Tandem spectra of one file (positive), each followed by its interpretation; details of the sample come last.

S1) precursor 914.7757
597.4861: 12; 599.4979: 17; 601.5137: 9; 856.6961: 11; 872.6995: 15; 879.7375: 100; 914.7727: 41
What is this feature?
Composition C57H104NO7+; not identified further. Eluted at 9.1 min.

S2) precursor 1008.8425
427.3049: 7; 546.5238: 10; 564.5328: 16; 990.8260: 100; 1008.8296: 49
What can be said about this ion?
Likely formula C60H113NO10 ([M+H]+, ion C60H114NO10+). Eluted at 9.2 min.

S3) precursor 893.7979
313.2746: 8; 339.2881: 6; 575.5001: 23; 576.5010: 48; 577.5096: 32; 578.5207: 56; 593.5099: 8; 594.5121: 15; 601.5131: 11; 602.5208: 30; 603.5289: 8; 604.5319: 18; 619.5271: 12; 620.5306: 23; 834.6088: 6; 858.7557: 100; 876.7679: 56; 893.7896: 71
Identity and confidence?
Tentative composition C55H106NO7+. What was isolated is the M+1 isotope of that ion. Eluted at 9.4 min.

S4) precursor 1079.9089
600.5706: 5 "C40H74NO2+"; 602.5846: 5 "C40H76NO2+"; 618.5808: 4 "C40H76NO3+"; 620.5955: 4 "C40H78NO3+"; 1044.8746: 100 "C64H118NO9+ loss of H2O + NH3"; 1062.8855: 46 "C64H120NO10+ loss of NH3"; 1079.9220: 22 "precursor"
Annotation?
Tentative composition C64H123N2O10+. Another ion of the same compound would help confirm this. Eluted at 9.6 min.

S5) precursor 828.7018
529.4249: 7 "C34H57O4+"; 531.4384: 17 "C34H59O4+"; 533.4536: 3 "C34H61O4+"; 543.4368: 3; 557.4539: 3 "C36H61O4+"; 561.4877: 5 "C36H65O4+"; 571.4689: 3 "C37H63O4+"; 573.4848: 5 "C37H65O4+"; 587.5010: 5 "C38H67O4+"; 599.4996: 16; 601.5175: 20 "C39H69O4+"; 630.6173: 5 "C42H80NO2+"; 648.6254: 4 "C42H82NO3+"; 810.6796: 15 "C52H90O6+•"; 810.7625: 9; 811.6759: 8; 821.6549: 3; 828.7022: 100 "precursor"
What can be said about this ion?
Tentative composition C52H94NO6+. Eluted at 9.7 min.

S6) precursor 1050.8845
588.5676: 5; 606.5833: 4 "C39H76NO3+"; 616.5972: 6; 634.6065: 5; 649.6227: 6; 856.7042: 12; 1032.8743: 100 "C63H118NO9+ loss of H2O"; 1050.8903: 76 "precursor"
What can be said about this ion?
[M+H]+ of C63H119NO10; a weak lead is CCCCCCCCC=CCCCCCC(=O)OC1C(OCC(NC(=O)C(O)CCCCCCCCCCCCCCCCCCCCCC)C(O)C=CCCCCCCCCCCCC)OC(CO)C(O)C1O or something close to it. Eluted at 9.7 min.
Chance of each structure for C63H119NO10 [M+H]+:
- CCCCCCCCC=CCCCCCC(=O)OC1C(OCC(NC(=O)C(O)CCCCCCCCCCCCCCCCCCCCCC)C(O)C=CCCCCCCCCCCCC)OC(CO)C(O)C1O: 0.43
- CCCCCCCCCC=CCCCCCC(=O)OC1C(OCC(NC(=O)C(O)CCCCCCCCCCCCCCCCCCCC)C(O)C=CCCCCCCCCCCCCC)OC(CO)C(O)C1O: 0.05
- none of these: 0.52

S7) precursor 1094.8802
184.0733: 6 "C10H11NNaO+"; 900.7383: 100; 1059.8926: 5; 1094.8906: 40 "precursor"
Best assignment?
Likely the lipid HexCer 60:5;O3 (C66H121NO9, [M+Na]+). Another ion of the same compound would help confirm this. Eluted at 9.8 min.

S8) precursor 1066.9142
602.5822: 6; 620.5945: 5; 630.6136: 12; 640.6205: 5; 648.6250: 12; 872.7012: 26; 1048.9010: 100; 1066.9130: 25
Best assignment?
Composition C64H124NO10+; not identified further. A better scan would help confirm this. Eluted at 10.0 min.

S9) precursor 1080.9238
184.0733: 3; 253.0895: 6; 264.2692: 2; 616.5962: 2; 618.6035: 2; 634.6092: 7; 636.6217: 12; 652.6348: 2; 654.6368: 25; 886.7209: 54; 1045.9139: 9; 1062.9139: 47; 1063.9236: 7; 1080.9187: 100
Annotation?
Tentative composition C65H124NO10+. What was isolated is the M+2 isotope of that ion. Eluted at 10.0 min.

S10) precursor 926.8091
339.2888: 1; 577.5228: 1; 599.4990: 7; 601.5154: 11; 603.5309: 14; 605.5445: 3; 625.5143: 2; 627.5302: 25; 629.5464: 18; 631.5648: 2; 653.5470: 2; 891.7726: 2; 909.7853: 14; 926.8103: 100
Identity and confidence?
Tentative composition C59H106NO6+. What was isolated is the M+2 isotope of that ion. Eluted at 10.6 min.

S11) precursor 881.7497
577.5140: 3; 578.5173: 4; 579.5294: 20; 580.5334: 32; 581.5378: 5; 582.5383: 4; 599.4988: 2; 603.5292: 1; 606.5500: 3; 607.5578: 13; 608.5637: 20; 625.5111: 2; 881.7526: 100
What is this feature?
Composition C55H102NaO6+; not identified further. Another ion of the same compound would help confirm this. Eluted at 11.0 min.

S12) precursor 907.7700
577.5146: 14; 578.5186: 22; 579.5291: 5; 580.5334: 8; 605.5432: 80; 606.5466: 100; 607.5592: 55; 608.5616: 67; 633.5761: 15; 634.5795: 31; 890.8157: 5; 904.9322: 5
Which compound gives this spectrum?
Composition C57H104NaO6+; not identified further. Another ion of the same compound would help confirm this. Eluted at 11.1 min.

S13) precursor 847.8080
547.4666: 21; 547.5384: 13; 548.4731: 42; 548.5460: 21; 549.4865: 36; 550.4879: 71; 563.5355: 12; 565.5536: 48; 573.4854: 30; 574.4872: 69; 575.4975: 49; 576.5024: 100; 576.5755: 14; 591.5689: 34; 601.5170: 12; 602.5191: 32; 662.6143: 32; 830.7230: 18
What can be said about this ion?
Tentative composition C55H107O5+. Another ion of the same compound would help confirm this. Eluted at 11.2 min.

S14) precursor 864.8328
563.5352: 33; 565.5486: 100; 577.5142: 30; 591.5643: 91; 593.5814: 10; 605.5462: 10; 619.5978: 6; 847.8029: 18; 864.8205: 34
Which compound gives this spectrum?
Tentative composition C55H110NO5+. A better scan would help confirm this. Eluted at 11.2 min.

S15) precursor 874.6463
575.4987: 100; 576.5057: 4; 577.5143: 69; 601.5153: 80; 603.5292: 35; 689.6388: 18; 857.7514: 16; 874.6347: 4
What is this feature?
Tentative composition C48H93NO10P+. Eluted at 11.2 min.

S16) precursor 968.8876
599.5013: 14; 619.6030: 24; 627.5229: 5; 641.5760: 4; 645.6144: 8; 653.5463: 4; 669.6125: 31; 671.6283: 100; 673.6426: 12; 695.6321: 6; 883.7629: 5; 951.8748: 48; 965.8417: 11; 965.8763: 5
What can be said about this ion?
Tentative composition C63H118NO5+. Another ion of the same compound would help confirm this. Eluted at 11.4 min.

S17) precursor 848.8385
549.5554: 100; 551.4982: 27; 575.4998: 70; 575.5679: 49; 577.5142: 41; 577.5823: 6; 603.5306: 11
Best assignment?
Tentative composition C55H110NO4+. Another ion of the same compound would help confirm this. Eluted at 11.5 min.

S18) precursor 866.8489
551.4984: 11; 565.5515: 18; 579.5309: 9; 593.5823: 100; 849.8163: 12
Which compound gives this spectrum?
Tentative composition C55H112NO5+. A better scan would help confirm this. Eluted at 11.5 min.

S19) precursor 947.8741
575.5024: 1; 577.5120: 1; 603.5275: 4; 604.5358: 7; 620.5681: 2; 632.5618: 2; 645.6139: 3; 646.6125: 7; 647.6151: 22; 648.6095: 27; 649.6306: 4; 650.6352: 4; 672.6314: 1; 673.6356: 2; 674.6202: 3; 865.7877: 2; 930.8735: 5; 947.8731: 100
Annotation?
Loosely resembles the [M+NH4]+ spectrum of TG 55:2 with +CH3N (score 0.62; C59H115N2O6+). Eluted at 11.5 min.

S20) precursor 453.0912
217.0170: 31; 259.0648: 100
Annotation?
Candidate ion formulas, none certain: C17H22N2NaO9S+ (100% of fragment height). Eluted at 11.6 min.

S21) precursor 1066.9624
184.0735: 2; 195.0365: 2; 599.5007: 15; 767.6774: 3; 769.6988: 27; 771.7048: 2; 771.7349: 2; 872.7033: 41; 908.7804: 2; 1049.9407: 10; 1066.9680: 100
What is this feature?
Tentative composition C69H128NO6+. Eluted at 11.8 min.

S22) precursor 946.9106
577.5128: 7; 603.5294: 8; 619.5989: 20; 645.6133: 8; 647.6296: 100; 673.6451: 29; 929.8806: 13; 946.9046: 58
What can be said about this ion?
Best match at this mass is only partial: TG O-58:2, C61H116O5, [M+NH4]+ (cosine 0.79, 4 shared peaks). Eluted at 11.8 min.

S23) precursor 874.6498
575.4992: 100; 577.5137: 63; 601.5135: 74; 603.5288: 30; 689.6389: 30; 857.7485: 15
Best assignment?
Tentative composition C48H93NO10P+. Eluted at 11.9 min.

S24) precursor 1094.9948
599.4995: 16; 795.7171: 4; 797.7341: 28 "C53H97O4+"; 799.7500: 3 "C53H99O4+"; 1077.9725: 12 "C71H129O6+ loss of NH3"; 1094.9988: 100 "precursor"
Identity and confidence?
Tentative composition C71H132NO6+. Eluted at 12.1 min.

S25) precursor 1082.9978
195.0358: 1; 573.4854: 4; 601.5162: 15 "C39H69O4+"; 783.7181: 17 "C52H95O4+"; 785.7338: 19 "C52H97O4+"; 811.7496: 5 "C54H99O4+"; 1065.9738: 5 "C70H129O6+ loss of NH3"; 1079.5282: 1; 1082.9985: 100 "precursor"
Best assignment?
Tentative composition C70H132NO6+. Eluted at 12.2 min.

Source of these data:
Source: Mus musculus
Sample: genotype: db/+ heterozygote; time: 36 weeks of age; treatment: high-fat diet (54% kcal lard); material: sciatic nerve; method: QTOF positive mode; strain: BKS (C57BLKS/J)
Title: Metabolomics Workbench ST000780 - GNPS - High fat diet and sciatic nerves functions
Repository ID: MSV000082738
